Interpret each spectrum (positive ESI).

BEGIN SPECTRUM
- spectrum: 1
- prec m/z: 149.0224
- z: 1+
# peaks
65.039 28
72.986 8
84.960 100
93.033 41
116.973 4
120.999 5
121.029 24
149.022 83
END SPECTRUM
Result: Tentative composition C8H5O3+. Retention time: 754 s.

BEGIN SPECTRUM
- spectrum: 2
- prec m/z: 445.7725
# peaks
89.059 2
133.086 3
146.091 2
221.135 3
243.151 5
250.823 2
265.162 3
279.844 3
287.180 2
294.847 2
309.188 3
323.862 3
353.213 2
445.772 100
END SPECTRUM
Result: No confident match or formula. Retention time: 758 s.

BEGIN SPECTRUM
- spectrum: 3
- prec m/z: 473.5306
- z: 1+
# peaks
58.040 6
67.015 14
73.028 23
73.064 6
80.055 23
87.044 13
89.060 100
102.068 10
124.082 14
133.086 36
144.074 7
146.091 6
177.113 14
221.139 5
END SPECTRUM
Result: No annotation. Retention time: 762 s.

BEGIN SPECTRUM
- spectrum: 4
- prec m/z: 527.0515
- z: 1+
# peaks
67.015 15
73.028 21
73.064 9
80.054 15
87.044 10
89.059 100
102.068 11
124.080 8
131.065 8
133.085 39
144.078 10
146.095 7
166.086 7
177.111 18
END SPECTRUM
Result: Unassigned. Retention time: 776 s.

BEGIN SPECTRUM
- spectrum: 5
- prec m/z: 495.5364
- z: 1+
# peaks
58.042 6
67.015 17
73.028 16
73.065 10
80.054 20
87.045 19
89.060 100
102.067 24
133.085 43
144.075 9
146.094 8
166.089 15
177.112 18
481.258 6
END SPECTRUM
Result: Not annotated. Retention time: 768 s.

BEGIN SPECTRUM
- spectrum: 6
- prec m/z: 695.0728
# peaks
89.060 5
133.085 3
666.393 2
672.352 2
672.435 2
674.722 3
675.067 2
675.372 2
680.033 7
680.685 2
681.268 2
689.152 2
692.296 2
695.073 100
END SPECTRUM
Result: Losses from the precursor: HF to 675.067. Retention time: 775 s.

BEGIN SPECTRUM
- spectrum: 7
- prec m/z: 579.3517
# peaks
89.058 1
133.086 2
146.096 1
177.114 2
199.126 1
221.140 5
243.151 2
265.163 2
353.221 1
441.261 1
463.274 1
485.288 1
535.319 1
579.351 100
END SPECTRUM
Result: Unknown. Retention time: 757 s.

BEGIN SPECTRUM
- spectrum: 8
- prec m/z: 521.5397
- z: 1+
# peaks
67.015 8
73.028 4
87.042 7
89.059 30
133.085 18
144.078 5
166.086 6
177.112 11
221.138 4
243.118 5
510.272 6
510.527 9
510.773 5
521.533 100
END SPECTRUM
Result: Unassigned. Retention time: 773 s.

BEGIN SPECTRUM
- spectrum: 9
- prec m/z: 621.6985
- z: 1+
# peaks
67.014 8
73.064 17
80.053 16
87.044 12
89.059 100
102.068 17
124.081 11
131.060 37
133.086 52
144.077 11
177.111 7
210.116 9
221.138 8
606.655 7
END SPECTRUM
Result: No confident match or formula. Retention time: 762 s.

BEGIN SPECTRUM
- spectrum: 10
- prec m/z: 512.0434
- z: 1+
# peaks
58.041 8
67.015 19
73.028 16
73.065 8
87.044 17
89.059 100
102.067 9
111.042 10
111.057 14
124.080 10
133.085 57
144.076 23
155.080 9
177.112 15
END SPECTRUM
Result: Unassigned. Retention time: 772 s.

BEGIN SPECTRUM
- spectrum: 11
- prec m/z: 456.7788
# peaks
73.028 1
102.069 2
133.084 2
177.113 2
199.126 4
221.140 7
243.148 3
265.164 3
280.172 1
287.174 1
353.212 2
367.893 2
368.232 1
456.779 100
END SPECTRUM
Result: No annotation. Retention time: 761 s.

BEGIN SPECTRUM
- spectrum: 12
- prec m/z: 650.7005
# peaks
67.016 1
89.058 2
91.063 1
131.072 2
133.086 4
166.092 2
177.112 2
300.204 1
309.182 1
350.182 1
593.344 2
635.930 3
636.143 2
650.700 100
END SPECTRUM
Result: Not annotated. Retention time: 767 s.

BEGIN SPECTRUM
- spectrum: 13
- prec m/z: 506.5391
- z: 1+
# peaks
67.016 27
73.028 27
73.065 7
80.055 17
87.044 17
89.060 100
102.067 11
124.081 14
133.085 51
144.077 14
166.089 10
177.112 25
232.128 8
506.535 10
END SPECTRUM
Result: No annotation. Retention time: 770 s.

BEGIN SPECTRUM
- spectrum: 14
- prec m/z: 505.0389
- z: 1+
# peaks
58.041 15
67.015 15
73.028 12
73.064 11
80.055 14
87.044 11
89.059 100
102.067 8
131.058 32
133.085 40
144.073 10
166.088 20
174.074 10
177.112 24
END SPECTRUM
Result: No confident match or formula. Retention time: 770 s.

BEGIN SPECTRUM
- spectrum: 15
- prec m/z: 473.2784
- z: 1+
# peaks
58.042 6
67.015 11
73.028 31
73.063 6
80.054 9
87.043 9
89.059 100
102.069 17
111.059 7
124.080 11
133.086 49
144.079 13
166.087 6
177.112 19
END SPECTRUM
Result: Unknown. Retention time: 762 s.

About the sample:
Sample origin: Mus musculus
Acquired on: 6545 Q-TOF LC/MS
Preparation in this study: BALF extracted with chloroform-methanol-water (1:3:1); Agilent 6545 Q-TOF, Poroshell 120 SB-C18 reversed-phase column, positive ESI mode, MS1 threshold 1E4, MS2 1E3.
Sample metadata: material: bronchoalveolar lavage fluid; treatment: ARDS, LPS; latitude and longitude as deposited: 40.00 N, 83.02 W; extract: chloroform-methanol-water (1:3:1); health: ARDS
Project: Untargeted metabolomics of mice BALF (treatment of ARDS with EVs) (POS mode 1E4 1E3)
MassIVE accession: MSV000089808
